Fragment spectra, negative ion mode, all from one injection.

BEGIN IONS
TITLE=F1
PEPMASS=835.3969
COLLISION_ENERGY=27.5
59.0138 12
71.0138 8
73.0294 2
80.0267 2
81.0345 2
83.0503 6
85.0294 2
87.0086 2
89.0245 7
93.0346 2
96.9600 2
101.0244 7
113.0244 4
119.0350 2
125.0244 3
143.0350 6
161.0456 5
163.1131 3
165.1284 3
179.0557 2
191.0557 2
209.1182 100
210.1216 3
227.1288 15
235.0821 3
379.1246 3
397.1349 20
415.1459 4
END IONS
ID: Low-mass fragments fit 143.0350 C6H7O4-, 101.0244 C4H5O3-, 89.0245 C3H5O3-, 71.0138 C3H3O2-, 59.0138 C2H3O2-.

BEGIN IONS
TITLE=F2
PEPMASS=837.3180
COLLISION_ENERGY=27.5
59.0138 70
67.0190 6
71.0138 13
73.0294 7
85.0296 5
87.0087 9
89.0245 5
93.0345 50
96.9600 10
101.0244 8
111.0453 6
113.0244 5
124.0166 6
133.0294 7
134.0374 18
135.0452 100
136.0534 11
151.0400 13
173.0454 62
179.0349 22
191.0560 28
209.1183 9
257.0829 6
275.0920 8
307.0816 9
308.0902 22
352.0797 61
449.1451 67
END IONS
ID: Low-mass fragments fit 101.0244 C4H5O3-, 93.0345 C6H5O-, 87.0087 C3H3O3-, 71.0138 C3H3O2-, 59.0138 C2H3O2-. Commonly read as 93.0345 (phenolate), though other structures fit.

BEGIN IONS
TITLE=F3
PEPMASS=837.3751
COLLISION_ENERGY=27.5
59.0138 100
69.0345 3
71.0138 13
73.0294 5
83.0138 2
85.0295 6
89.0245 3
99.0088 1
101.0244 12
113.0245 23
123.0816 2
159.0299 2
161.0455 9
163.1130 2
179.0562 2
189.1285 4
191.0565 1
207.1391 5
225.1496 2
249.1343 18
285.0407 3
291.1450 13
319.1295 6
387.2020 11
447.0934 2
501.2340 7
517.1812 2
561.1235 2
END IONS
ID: Tentative composition C38H61O20-. Confidence 0.65.

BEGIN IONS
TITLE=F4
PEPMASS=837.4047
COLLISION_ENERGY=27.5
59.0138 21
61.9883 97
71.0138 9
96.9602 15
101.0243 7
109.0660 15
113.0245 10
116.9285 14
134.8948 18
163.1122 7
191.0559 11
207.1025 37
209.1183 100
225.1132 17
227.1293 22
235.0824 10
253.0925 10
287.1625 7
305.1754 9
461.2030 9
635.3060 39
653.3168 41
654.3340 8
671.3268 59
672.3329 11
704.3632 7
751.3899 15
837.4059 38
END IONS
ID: Low-mass fragments fit 113.0245 C5H5O3-, 109.0660 C7H9O-, 101.0243 C4H5O3-, 71.0138 C3H3O2-, 59.0138 C2H3O2-.

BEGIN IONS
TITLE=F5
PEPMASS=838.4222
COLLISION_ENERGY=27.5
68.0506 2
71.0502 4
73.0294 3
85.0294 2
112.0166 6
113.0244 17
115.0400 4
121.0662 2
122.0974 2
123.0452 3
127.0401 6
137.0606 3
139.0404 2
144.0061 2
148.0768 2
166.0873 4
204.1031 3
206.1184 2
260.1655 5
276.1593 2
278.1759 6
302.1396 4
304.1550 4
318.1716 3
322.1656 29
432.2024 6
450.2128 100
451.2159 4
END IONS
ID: Low-mass fragments fit 127.0401 C6H7O3-, 113.0244 C5H5O3-. Commonly read as 113.0244 (hexuronic acid or hexose fragment), though other structures fit.

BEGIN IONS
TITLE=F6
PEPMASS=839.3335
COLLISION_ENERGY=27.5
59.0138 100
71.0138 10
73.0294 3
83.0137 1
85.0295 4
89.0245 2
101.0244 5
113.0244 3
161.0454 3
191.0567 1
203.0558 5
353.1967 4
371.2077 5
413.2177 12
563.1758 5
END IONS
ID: Tentative composition C40H55O19-. Confidence 0.67.

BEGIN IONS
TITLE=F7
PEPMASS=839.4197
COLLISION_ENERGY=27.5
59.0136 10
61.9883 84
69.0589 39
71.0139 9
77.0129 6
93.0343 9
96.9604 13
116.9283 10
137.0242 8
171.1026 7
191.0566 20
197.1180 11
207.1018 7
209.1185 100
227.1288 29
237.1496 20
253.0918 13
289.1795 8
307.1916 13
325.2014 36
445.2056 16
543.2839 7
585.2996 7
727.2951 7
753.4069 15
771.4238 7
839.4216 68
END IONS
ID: Low-mass fragments fit 171.1026 C9H15O3-, 93.0343 C6H5O-, 71.0139 C3H3O2-, 59.0136 C2H3O2-.

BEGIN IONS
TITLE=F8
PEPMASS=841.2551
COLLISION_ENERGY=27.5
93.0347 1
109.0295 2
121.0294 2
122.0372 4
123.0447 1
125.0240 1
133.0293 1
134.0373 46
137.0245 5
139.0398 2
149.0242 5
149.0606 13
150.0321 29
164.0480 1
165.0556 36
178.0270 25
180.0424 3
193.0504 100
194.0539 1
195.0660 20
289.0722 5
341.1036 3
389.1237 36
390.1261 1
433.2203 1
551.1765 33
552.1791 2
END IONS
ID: Tentative composition C41H45O19-. Confidence 0.83.

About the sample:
Organism listed for the study: Stemona japonica
Mass spectrometer: Q Exactive
Project: Reference metabolome of Stemona japonica, several tissues, redundant spectra removed
